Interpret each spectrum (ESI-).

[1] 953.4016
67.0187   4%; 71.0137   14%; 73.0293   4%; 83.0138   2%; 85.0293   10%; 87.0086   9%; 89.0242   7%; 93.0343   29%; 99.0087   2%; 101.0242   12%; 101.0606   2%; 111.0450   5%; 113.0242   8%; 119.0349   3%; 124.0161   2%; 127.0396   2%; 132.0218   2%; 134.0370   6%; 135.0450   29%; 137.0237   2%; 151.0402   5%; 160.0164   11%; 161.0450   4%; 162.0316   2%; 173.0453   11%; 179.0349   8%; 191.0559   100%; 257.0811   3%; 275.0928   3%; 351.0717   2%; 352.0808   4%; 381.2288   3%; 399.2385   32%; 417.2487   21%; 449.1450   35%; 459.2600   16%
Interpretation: Small ions: 173.0453 C7H9O5-, 113.0242 C5H5O3-, 111.0450 C6H7O2-, 101.0242 C4H5O3-, 93.0343 C6H5O-, 89.0242 C3H5O3-, 87.0086 C3H3O3-, 85.0293 C4H5O2-, 71.0137 C3H3O2-. Commonly read as 93.0343 (phenolate), though other structures fit. No formula scored well. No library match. Collision energy 27.5.

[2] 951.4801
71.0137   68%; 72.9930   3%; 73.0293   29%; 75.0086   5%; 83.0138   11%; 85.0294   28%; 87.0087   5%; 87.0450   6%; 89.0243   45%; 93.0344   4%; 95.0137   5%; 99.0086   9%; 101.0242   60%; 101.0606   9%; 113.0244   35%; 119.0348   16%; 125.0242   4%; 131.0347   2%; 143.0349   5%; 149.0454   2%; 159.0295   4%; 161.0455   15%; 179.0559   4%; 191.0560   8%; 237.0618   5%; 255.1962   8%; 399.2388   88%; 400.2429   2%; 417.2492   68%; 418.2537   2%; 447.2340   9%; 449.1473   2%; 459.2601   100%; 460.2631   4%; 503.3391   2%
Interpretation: Small ions: 161.0455 C6H9O5-, 119.0348 C4H7O4-, 113.0244 C5H5O3-, 101.0606 C5H9O2-, 101.0242 C4H5O3-, 99.0086 C4H3O3-, 89.0243 C3H5O3-, 87.0450 C4H7O2-, 85.0294 C4H5O2-, 83.0138 C4H3O2-, 73.0293 C3H5O2-, 71.0137 C3H3O2-. Commonly read as 161.0455 (hexose fragment), 113.0244 (hexuronic acid or hexose fragment), 89.0243 (lactate), though other structures fit. No formula scored well. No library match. Collision energy 27.5.

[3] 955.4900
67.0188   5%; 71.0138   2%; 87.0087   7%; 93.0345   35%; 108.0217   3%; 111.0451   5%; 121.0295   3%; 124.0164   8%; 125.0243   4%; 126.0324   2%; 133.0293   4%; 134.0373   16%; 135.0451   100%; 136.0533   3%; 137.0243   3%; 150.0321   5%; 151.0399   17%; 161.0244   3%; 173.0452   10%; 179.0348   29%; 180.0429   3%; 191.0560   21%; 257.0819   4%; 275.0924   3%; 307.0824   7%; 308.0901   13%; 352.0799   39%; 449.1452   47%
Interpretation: Best ion formula, uncertain: C48H75O19-. Confidence 0.57. Collision energy 27.5.
Assigned peaks: 67.0188 C4H3O-; 87.0087 C3H3O3-; 93.0345 C6H5O-; 111.0451 C6H7O2-; 125.0243 C6H5O3-; 133.0293 C8H5O2-; 134.0373 C8H6O2-•; 135.0451 C8H7O2-; 151.0399 C8H7O3-; 173.0452 C7H9O5-; 179.0348 C9H7O4-; 191.0560 C7H11O6-; 257.0819 C15H13O4-; 307.0824 C15H15O7-; 308.0901 C15H16O7-•; 352.0799 C16H16O9-•; 449.1452 C22H25O10-

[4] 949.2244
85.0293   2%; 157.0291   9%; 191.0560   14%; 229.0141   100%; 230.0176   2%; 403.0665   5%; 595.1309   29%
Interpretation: C42H45O25-; most likely C41H44O23 as [M+HCOO]-. No structure assigned. Confidence 0.74. Collision energy 27.5.
Assigned peaks: 191.0560 C7H11O6-; 403.0665 C19H15O10-; 595.1309 C26H27O16-

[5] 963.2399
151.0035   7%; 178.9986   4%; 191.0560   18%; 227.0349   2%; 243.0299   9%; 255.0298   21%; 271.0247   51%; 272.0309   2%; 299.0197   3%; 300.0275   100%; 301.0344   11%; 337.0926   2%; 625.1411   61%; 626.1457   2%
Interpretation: Tentatively COc1cc(C=CC(=O)OCC2OC(OC3C(OC4C(Oc5c(-c6ccc(O)c(O)c6)oc6cc(O)cc(O)c6c5=O)OC(CO)C(O)C4O)OC(CO)C(O)C3O)C(O)C(O)C2O)ccc1O or a related isomer (C43H48O25, [M-H]-). Likely class: Flavonoids. Confidence 0.52. Collision energy 27.5.
Assigned peaks: 191.0560 C7H11O6-; 243.0299 C13H7O5-; 300.0275 C15H8O7-•; 301.0344 C15H9O7-; 625.1411 C27H29O17-

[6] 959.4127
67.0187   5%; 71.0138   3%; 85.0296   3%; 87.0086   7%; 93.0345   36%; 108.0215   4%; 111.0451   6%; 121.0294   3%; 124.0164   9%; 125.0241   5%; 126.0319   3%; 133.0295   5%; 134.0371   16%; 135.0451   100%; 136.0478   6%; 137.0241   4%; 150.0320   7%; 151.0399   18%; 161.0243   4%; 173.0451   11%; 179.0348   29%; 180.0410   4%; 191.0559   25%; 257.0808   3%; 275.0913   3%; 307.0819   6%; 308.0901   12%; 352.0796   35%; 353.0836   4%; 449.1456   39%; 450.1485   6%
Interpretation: Small ions: 125.0241 C6H5O3-, 111.0451 C6H7O2-, 93.0345 C6H5O-, 87.0086 C3H3O3-, 67.0187 C4H3O-. Commonly read as 93.0345 (phenolate), though other structures fit. No formula scored well. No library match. Collision energy 27.5.

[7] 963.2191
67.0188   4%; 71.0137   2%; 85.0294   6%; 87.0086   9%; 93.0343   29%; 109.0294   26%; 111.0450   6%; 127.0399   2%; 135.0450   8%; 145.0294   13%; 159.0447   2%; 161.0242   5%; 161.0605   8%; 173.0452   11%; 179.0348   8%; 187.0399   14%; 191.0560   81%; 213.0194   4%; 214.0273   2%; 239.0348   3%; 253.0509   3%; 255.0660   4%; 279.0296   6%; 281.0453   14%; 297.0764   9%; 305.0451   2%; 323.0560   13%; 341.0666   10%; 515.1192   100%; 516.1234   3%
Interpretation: Small ions: 111.0450 C6H7O2-, 109.0294 C6H5O2-, 93.0343 C6H5O-, 87.0086 C3H3O3-, 85.0294 C4H5O2-. Commonly read as 93.0343 (phenolate), though other structures fit. No formula scored well. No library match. Collision energy 27.5.

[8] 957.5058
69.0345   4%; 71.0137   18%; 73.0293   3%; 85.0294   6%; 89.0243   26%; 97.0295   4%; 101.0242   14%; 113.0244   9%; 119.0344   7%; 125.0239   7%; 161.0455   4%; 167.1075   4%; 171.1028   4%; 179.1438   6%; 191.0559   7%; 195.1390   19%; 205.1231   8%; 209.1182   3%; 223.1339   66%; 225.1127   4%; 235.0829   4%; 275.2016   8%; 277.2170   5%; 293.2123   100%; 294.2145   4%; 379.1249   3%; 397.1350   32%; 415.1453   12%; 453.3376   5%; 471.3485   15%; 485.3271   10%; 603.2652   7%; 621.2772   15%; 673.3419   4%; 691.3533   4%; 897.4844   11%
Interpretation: Best ion formula, uncertain: C48H77O19-. Confidence 0.76. Collision energy 27.5.
Assigned peaks: 69.0345 C4H5O-; 71.0137 C3H3O2-; 85.0294 C4H5O2-; 89.0243 C3H5O3-; 101.0242 C4H5O3-; 113.0244 C5H5O3-; 119.0344 C4H7O4-; 125.0239 C6H5O3-; 161.0455 C6H9O5-; 167.1075 C10H15O2-; 179.1438 C12H19O-; 191.0559 C7H11O6-; 195.1390 C12H19O2-; 205.1231 C13H17O2-; 223.1339 C13H19O3-; 275.2016 C18H27O2-; 277.2170 C18H29O2-; 293.2123 C18H29O3-; 397.1350 C15H25O12-; 415.1453 C15H27O13-; 453.3376 C30H45O3-; 471.3485 C30H47O4-; 485.3271 C30H45O5-; 603.2652 C28H43O14-; 621.2772 C28H45O15-; 673.3419 C33H53O14-; 897.4844 C46H73O17-

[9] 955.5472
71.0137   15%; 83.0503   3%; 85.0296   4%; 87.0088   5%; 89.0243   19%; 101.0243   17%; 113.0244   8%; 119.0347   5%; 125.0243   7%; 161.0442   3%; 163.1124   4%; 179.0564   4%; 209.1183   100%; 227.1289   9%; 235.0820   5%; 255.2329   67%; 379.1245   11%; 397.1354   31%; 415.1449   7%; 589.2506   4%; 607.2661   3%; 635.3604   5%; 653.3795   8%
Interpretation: Small ions: 125.0243 C6H5O3-, 119.0347 C4H7O4-, 113.0244 C5H5O3-, 101.0243 C4H5O3-, 89.0243 C3H5O3-, 71.0137 C3H3O2-. Commonly read as 89.0243 (lactate), though other structures fit. No formula scored well. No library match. Collision energy 27.5.

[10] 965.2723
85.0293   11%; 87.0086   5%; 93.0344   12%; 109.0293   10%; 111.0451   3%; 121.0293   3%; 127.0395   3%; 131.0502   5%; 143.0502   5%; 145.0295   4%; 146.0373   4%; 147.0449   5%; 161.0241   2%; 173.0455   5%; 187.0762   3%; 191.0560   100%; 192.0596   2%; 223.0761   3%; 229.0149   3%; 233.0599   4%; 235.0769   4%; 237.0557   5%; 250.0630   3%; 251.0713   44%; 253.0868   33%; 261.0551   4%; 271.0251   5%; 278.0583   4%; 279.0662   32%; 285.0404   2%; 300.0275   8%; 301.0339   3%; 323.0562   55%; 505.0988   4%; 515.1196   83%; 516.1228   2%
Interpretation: Small ions: 109.0293 C6H5O2-, 93.0344 C6H5O-, 85.0293 C4H5O2-. No formula scored well. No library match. Collision energy 27.5.

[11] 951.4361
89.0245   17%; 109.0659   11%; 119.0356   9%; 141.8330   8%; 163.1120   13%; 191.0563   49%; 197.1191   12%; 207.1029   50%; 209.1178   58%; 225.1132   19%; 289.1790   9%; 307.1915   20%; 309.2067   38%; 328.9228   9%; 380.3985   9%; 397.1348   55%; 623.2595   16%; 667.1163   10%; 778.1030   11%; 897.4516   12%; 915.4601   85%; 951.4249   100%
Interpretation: Precursor loses HCl to 915.4601. Small ions: 109.0659 C7H9O-, 89.0245 C3H5O3-. Commonly read as 89.0245 (lactate), though other structures fit. No formula scored well. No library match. Collision energy 27.5.

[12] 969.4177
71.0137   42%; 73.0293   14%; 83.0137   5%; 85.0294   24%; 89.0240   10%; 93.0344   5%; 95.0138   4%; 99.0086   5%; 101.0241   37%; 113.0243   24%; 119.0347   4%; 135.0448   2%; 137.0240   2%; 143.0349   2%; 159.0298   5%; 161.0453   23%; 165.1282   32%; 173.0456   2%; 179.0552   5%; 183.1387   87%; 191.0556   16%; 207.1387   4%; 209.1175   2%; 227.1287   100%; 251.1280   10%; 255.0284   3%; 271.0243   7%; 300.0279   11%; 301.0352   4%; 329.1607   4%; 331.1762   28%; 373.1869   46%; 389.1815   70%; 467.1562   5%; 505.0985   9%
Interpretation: Small ions: 165.1282 C11H17O-, 161.0453 C6H9O5-, 159.0298 C6H7O5-, 113.0243 C5H5O3-, 101.0241 C4H5O3-, 93.0344 C6H5O-, 89.0240 C3H5O3-, 85.0294 C4H5O2-, 83.0137 C4H3O2-, 73.0293 C3H5O2-, 71.0137 C3H3O2-. Commonly read as 161.0453 (hexose fragment), 113.0243 (hexuronic acid or hexose fragment), though other structures fit. No formula scored well. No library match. Collision energy 27.5.

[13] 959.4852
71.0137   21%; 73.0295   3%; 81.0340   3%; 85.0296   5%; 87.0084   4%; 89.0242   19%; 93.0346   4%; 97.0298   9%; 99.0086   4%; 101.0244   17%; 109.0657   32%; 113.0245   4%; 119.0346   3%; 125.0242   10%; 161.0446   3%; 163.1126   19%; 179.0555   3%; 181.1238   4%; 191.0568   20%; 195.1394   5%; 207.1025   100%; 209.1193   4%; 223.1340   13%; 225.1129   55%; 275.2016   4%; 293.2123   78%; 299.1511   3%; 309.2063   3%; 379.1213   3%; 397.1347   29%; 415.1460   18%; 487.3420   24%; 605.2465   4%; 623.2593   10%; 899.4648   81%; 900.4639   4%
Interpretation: Precursor loses C2H4O2 to 899.4648. Small ions: 163.1126 C11H15O-, 125.0242 C6H5O3-, 109.0657 C7H9O-, 101.0244 C4H5O3-, 97.0298 C5H5O2-, 89.0242 C3H5O3-, 71.0137 C3H3O2-. Commonly read as 89.0242 (lactate), though other structures fit. No formula scored well. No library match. Collision energy 27.5.

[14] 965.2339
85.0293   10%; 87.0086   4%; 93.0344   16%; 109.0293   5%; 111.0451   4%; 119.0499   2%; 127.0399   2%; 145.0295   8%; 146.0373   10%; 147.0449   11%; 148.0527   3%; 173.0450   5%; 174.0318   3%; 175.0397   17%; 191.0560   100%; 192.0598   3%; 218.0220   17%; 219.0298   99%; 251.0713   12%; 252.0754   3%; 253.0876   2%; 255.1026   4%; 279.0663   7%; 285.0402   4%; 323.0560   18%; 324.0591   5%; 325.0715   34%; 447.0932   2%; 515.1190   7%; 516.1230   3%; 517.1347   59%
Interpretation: Small ions: 93.0344 C6H5O-, 85.0293 C4H5O2-. Commonly read as 93.0344 (phenolate), though other structures fit. No formula scored well. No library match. Collision energy 27.5.

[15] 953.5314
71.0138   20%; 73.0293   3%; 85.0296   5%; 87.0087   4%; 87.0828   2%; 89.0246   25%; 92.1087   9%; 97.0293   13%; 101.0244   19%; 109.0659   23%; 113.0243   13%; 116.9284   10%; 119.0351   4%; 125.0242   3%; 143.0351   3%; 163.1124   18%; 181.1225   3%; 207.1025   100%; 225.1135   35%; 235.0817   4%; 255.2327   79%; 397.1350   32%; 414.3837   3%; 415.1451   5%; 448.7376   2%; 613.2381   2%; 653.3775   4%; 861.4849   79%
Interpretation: Small ions: 163.1124 C11H15O-, 113.0243 C5H5O3-, 109.0659 C7H9O-, 101.0244 C4H5O3-, 97.0293 C5H5O2-, 89.0246 C3H5O3-, 85.0296 C4H5O2-, 71.0138 C3H3O2-. Commonly read as 89.0246 (lactate), though other structures fit. No formula scored well. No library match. Collision energy 27.5.

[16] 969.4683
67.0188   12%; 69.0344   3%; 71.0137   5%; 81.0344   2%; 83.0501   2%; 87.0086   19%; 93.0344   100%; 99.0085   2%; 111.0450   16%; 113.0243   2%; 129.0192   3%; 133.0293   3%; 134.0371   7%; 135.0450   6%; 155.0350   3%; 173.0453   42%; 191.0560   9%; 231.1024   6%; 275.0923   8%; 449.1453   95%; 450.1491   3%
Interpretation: Best ion formula, uncertain: C48H73O20-. Confidence 0.59. Collision energy 27.5.
Assigned peaks: 67.0188 C4H3O-; 71.0137 C3H3O2-; 87.0086 C3H3O3-; 93.0344 C6H5O-; 111.0450 C6H7O2-; 135.0450 C8H7O2-; 173.0453 C7H9O5-; 191.0560 C7H11O6-; 231.1024 C14H15O3-; 275.0923 C15H15O5-; 449.1453 C22H25O10-

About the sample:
Study organism: Nerium oleander
Mass spectrometer: Q Exactive
Data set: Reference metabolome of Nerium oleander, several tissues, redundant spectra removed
